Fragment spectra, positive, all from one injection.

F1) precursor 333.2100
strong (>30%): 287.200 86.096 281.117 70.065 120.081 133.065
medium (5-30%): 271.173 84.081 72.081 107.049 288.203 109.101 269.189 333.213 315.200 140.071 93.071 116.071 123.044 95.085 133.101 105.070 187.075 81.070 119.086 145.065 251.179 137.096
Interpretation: Precursor loses H2O to 315.200. Small ions: 133.101 C10H13+, 120.081 C8H10N+, 119.086 C9H11+, 116.071 C5H10NO2+, 109.101 C8H13+, 105.070 C8H9+, 95.085 C7H11+, 93.071 C7H9+, 86.096 C5H12N+, 84.081 C5H10N+, 81.070 C6H9+, 72.081 C4H10N+, 70.065 C4H8N+. Possible markers: 120.081 (phenylalanine immonium), 86.096 (leucine or isoleucine immonium), 84.081 (lysine or pipecolate immonium). Elutes at 169 s.

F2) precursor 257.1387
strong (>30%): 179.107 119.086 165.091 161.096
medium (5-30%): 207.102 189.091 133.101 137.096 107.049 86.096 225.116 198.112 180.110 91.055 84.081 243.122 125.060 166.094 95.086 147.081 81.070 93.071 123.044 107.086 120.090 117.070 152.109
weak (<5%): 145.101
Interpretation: Small ions: 133.101 C10H13+, 119.086 C9H11+, 107.086 C8H11+, 95.086 C7H11+, 93.071 C7H9+, 91.055 C7H7+, 86.096 C5H12N+, 84.081 C5H10N+, 81.070 C6H9+. Possible markers: 86.096 (leucine or isoleucine immonium). Tentative formulas, best first: C14H17N4O+ (79% of fragment height). Elutes at 183 s.

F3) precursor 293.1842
strong (>30%): 86.096 [C5H12N+] 120.081 [C8H10N+] 180.102 [C10H14NO2+]
medium (5-30%): 146.118 [C7H16NO2+] 70.065 [C4H8N+] 84.081 [C5H10N+] 181.105 121.084 247.075 72.081 [C4H10N+] 293.186 [precursor] 69.070 [C5H9+]
weak (<5%): 87.100 81.070 137.046
Interpretation: Tentatively COC(=O)C(Cc1ccccc1)NC(=O)C(N)CC(C)C or a related isomer (C16H24N2O3, [M+H]+). Class: Carboxylic acids and derivatives. (p = 0.67). Elutes at 169 s.
Chance of each structure for C16H24N2O3 [M+H]+: COC(=O)C(Cc1ccccc1)NC(=O)C(N)CC(C)C 0.67 | not listed 0.33

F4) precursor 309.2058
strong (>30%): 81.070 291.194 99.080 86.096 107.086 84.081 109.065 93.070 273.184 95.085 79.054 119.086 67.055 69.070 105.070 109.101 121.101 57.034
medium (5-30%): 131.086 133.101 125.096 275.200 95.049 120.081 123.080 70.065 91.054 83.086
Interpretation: Precursor loses H2O to 291.194, 2 H2O to 273.184. Small ions: 133.101 C10H13+, 131.086 C10H11+, 120.081 C8H10N+, 119.086 C9H11+, 109.101 C8H13+, 107.086 C8H11+, 105.070 C8H9+, 95.085 C7H11+, 93.070 C7H9+, 91.054 C7H7+, 86.096 C5H12N+, 84.081 C5H10N+, 83.086 C6H11+, 81.070 C6H9+, 79.054 C6H7+, 70.065 C4H8N+, 69.070 C5H9+, 67.055 C5H7+, 57.034 C3H5O+. Possible markers: 120.081 (phenylalanine immonium), 91.054 (benzyl or tropylium), 86.096 (leucine or isoleucine immonium). Elutes at 181 s.

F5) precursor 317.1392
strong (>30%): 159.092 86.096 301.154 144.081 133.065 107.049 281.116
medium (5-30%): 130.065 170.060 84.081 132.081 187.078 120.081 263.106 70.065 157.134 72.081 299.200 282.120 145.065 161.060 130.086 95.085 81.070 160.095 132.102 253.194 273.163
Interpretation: Small ions: 144.081 C10H10N+, 132.081 C9H10N+, 130.065 C9H8N+, 120.081 C8H10N+, 95.085 C7H11+, 86.096 C5H12N+, 84.081 C5H10N+, 81.070 C6H9+, 72.081 C4H10N+, 70.065 C4H8N+. Possible markers: 130.065 (indole methylene), 120.081 (phenylalanine immonium), 86.096 (leucine or isoleucine immonium). Elutes at 173 s.

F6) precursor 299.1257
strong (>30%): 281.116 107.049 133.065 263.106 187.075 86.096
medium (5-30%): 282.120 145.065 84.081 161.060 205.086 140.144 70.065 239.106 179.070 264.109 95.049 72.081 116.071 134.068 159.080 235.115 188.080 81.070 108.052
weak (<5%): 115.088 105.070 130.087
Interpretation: Precursor loses H2O to 281.116, 2 H2O to 263.106, C2H4O2 to 239.106. Small ions: 140.144 C9H18N+, 116.071 C5H10NO2+, 86.096 C5H12N+, 84.081 C5H10N+, 81.070 C6H9+, 72.081 C4H10N+, 70.065 C4H8N+. Possible markers: 86.096 (leucine or isoleucine immonium), 84.081 (lysine or pipecolate immonium). Tentative formulas, best first: C13H20ClN4O2+ (89% of fragment height). Elutes at 172 s.

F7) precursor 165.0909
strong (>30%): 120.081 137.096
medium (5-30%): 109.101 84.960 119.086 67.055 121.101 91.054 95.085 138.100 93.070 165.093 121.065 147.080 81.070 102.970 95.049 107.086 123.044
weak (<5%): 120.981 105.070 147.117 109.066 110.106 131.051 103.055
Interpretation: Precursor loses CO to 137.096, CH2O2 to 119.086. Small ions: 120.081 C8H10N+, 119.086 C9H11+, 109.101 C8H13+, 107.086 C8H11+, 95.085 C7H11+, 93.070 C7H9+, 91.054 C7H7+, 81.070 C6H9+, 67.055 C5H7+. Possible markers: 120.081 (phenylalanine immonium). Elutes at 183 s.

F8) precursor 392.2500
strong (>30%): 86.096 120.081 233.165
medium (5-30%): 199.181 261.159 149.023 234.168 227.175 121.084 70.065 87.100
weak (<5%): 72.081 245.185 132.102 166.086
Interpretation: Small ions: 120.081 C8H10N+, 86.096 C5H12N+, 70.065 C4H8N+. Possible markers: 120.081 (phenylalanine immonium), 86.096 (leucine or isoleucine immonium). Elutes at 179 s.

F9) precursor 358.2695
strong (>30%): 86.096 [C5H12N+] 199.181 [C11H23N2O+]
medium (5-30%): 227.175 [C12H23N2O2+] 245.186 [C12H25N2O3+] 200.184 87.100
weak (<5%): 70.065 [C4H8N+] 132.102 187.144 72.081
Interpretation: Likely formula C18H35N3O4 ([M+H]+, ion C18H36N3O4+). (p = 0.99). Elutes at 167 s.
Chance of each structure for C18H35N3O4 [M+H]+: Leu-leu-leu, CC(C)CC(N)C(=O)NC(CC(C)C)C(=O)NC(CC(C)C)C(=O)O 0.15 | Ile-Ile-Ile, CCC(C)C(N)C(=O)NC(C(=O)NC(C(=O)O)C(C)CC)C(C)CC 0.04 | not listed 0.81

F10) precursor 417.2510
strong (>30%): 86.096 [C5H12N+] 72.081 [C4H10N+]
medium (5-30%): 127.087 [C6H11N2O+] 70.065 [C4H8N+] 185.165 [C10H21N2O+] 188.071 [C11H10NO2+] 120.081 [C8H10N+] 159.092 [C10H11N2+] 84.081 [C5H10N+] 205.097 [C11H13N2O2+] 187.087 [C11H11N2O+] 286.154 [C16H20N3O2+] 132.102 [C6H14NO2+] 258.160 [C15H20N3O+] 87.100 143.118 [C7H15N2O+] 213.160 [C11H21N2O2+] 132.081 [C9H10N+] 129.102 [C6H13N2O+] 84.044 [C4H6NO+] 259.164 [C12H23N2O4+] 116.071 [C5H10NO2+] 74.060 [C3H8NO+] 141.102 [C7H13N2O+]
weak (<5%): 146.118 [C7H16NO2+] 318.181 [C17H24N3O3+] 301.153 [C17H21N2O3+] 136.076 [C8H10NO+]
Interpretation: Tentatively CC(C)CC(NC(=O)C(N)C(C)C)C(=O)NC(Cc1c[nH]c2ccccc12)C(=O)O or a related isomer (C22H32N4O4, [M+H]+). Class: Polypeptides. (p = 0.52). Elutes at 169 s.
Chance of each structure for C22H32N4O4 [M+H]+: CC(C)CC(NC(=O)C(N)C(C)C)C(=O)NC(Cc1c[nH]c2ccccc12)C(=O)O 0.14 | CCC(C)C(NC(=O)C(N)C(C)C)C(=O)NC(Cc1c[nH]c2ccccc12)C(=O)O 0.05 | not listed 0.81

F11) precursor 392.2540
strong (>30%): 86.096 [C5H12N+]
medium (5-30%): 199.181 [C11H23N2O+] 120.081 [C8H10N+] 70.065 [C4H8N+] 149.023 [C8H5O3+] 72.081 [C4H10N+] 227.175 [C12H23N2O2+] 233.165 [C14H21N2O+] 87.100
weak (<5%): 84.081 [C5H10N+] 200.184 279.169 132.102 69.070
Interpretation: Tentatively Leu-Leu-Phe, CC(C)CC(N)C(=O)NC(CC(C)C)C(=O)NC(Cc1ccccc1)C(=O)O or a related isomer (C21H33N3O4, [M+H]+). Class: Polypeptides. (p = 0.52). Elutes at 168 s.
Chance of each structure for C21H33N3O4 [M+H]+: Leu-Leu-Phe, CC(C)CC(N)C(=O)NC(CC(C)C)C(=O)NC(Cc1ccccc1)C(=O)O 0.23 | Leu-Ile-Phe, CCC(C)C(NC(=O)C(N)CC(C)C)C(=O)NC(Cc1ccccc1)C(=O)O 0.10 | Ile-Leu-Phe, CCC(C)C(N)C(=O)NC(CC(C)C)C(=O)NC(Cc1ccccc1)C(=O)O 0.06 | Ile-Ile-Phe, CCC(C)C(N)C(=O)NC(C(=O)NC(Cc1ccccc1)C(=O)O)C(C)CC 0.06 | not listed 0.55

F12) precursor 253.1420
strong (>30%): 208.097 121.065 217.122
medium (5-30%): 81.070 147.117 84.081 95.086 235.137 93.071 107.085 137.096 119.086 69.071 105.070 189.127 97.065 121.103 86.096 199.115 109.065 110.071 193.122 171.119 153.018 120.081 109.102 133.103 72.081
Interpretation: Precursor loses 2 H2O to 217.122, CH2O2 + H2O to 189.127, C6H10O4 to 107.085. Small ions: 147.117 C11H15+, 120.081 C8H10N+, 119.086 C9H11+, 109.102 C8H13+, 107.085 C8H11+, 105.070 C8H9+, 95.086 C7H11+, 86.096 C5H12N+, 84.081 C5H10N+, 81.070 C6H9+, 72.081 C4H10N+, 69.071 C5H9+. Possible markers: 84.081 (lysine or pipecolate immonium). Elutes at 171 s.

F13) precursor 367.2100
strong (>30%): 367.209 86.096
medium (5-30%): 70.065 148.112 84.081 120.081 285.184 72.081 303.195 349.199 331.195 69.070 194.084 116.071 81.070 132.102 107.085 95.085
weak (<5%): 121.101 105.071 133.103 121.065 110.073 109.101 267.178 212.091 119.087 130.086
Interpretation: Precursor loses H2O to 349.199, CH2O2 + H2O to 303.195. Small ions: 148.112 C10H14N+, 120.081 C8H10N+, 116.071 C5H10NO2+, 109.101 C8H13+, 107.085 C8H11+, 105.071 C8H9+, 95.085 C7H11+, 86.096 C5H12N+, 84.081 C5H10N+, 81.070 C6H9+, 72.081 C4H10N+, 70.065 C4H8N+, 69.070 C5H9+. Possible markers: 120.081 (phenylalanine immonium), 86.096 (leucine or isoleucine immonium), 84.081 (lysine or pipecolate immonium). Elutes at 183 s.

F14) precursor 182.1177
strong (>30%): 114.055 [C5H8NO2+] 126.055 [C6H8NO2+] 182.117 [precursor] 113.964
medium (5-30%): 140.071 [C7H10NO2+] 69.070 [C5H9+] 131.974 136.076 [C8H10NO+] 98.060 [C5H8NO+] 84.044 [C4H6NO+] 140.107 [C8H14NO+] 123.046 159.969 72.045 [C3H6NO+] 108.045 [C6H6NO+] 96.081 [C6H10N+] 115.060 81.070 [C6H9+] 127.059 165.054 121.101 122.061 123.081 [C8H11O+] 164.073 164.107 [C10H14NO+] 122.097 [C8H12N+] 95.086 [C7H11+]
weak (<5%): 93.070 [C7H9+]
Interpretation: Likely formula C10H15NO2 ([M+H]+, ion C10H16NO2+). (p = 0.89). Elutes at 170 s.

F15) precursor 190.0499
strong (>30%): 162.055 [C9H8NO2+] 190.050 [precursor]
medium (5-30%): 163.058 146.060 [C9H8NO+]
Interpretation: Tentatively Kynurenic acid, O=C(O)c1cc(=O)c2ccccc2[nH]1 or a related isomer (C10H7NO3, [M+H]+). (p = 0.56). Elutes at 165 s.
Chance of each structure for C10H7NO3 [M+H]+: Kynurenic acid, O=C(O)c1cc(=O)c2ccccc2[nH]1 0.39 | not listed 0.61

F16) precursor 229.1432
strong (>30%): 147.117 [C11H15+] 229.143 [precursor] 165.127 [C11H17O+]
medium (5-30%): 81.070 [C6H9+] 175.112 [C12H15O+] 123.117 [C9H15+] 157.101 [C12H13+] 105.070 [C8H9+] 119.086 [C9H11+] 148.120 121.101 72.081 91.054 [C7H7+] 193.123 [C12H17O2+] 86.096 70.065 97.065 [C6H9O+] 107.086 [C8H11+] 185.071 67.055 [C5H7+] 133.101 [C10H13+] 166.131 69.070 [C5H9+] 93.070 [C7H9+] 95.085 [C7H11+] 84.081 211.132 [C12H19O3+] 109.065 [C7H9O+]
Interpretation: Likely the lipid FA 12:2;O2 (C12H20O4, [M+H]+). (p = 0.77). Elutes at 176 s.

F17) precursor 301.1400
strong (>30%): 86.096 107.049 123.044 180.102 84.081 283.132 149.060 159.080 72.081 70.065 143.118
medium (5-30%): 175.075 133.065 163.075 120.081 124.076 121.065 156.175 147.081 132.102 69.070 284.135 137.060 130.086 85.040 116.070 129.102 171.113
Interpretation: Tentative formulas, best first: C14H17N6O2+ (97% of fragment height); C13H21N2O6+ (91% of fragment height). The first would be C14H16N6O2 as [M+H]+. Under C14H17N6O2+: peaks explained: 283.132 C14H15N6O+, 180.102 C10H14NO2+, 163.075 C10H11O2+, 149.060 C9H9O2+, 147.081 C10H11O+, 137.060 C8H9O2+, 133.065 C9H9O+, 130.086 C6H12NO2+, 129.102 C6H13N2O+, 124.076 C7H10NO+, 123.044 C7H7O2+, 121.065 C8H9O+, 120.081 C8H10N+, 116.070 C5H10NO2+, 107.049 C7H7O+, 86.096 C5H12N+, 85.040 C3H5N2O+, 84.081 C5H10N+, 72.081 C4H10N+, 70.065 C4H8N+, 69.070 C5H9+. Elutes at 164 s.

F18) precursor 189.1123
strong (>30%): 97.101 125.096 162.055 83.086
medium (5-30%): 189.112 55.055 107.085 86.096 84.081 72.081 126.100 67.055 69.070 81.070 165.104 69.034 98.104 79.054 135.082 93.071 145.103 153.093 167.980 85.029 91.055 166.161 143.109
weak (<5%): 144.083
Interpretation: Precursor loses CH2O2 + H2O to 125.096. Small ions: 97.101 C7H13+, 86.096 C5H12N+, 85.029 C4H5O2+, 84.081 C5H10N+, 83.086 C6H11+, 81.070 C6H9+, 72.081 C4H10N+, 69.070 C5H9+, 67.055 C5H7+, 55.055 C4H7+. Possible markers: 86.096 (leucine or isoleucine immonium). Elutes at 171 s.

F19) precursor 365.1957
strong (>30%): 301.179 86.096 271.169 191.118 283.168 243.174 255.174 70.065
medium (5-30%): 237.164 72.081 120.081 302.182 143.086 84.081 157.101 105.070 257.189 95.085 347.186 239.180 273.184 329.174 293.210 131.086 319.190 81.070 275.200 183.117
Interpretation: Precursor loses H2O to 347.186, 2 H2O to 329.174, CH2O2 to 319.190, CH2O2 + H2O to 301.179. Small ions: 157.101 C12H13+, 143.086 C11H11+, 131.086 C10H11+, 120.081 C8H10N+, 105.070 C8H9+, 95.085 C7H11+, 86.096 C5H12N+, 84.081 C5H10N+, 81.070 C6H9+, 72.081 C4H10N+, 70.065 C4H8N+. Possible markers: 120.081 (phenylalanine immonium), 86.096 (leucine or isoleucine immonium), 84.081 (lysine or pipecolate immonium). Tentative formulas, best first: C21H25N4O2+ (96% of fragment height). Elutes at 167 s.

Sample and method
Species: Mus musculus
Mass spectrometer: Q Exactive
Study design: Atherosclerosis-prone Ldlr knockout mice on a high-fat diet were exposed to intermittent hypoxia and hypercapnia (modelling obstructive sleep apnea) or air. Feces were collected longitudinally over 6 weeks to compare gut metabolome changes between exposed and control mice.
Sample metadata: treatment: air (control); health: healthy; material: feces; genotype: Ldlr knockout; time: age 10 weeks; method: RPLC positive mode Q Exactive; medium: high-fat diet
Title: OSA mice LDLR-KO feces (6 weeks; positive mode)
Tags: sleep apnea, atherosclerosis, gut microbiome, gut metabolome, metabolic diseases
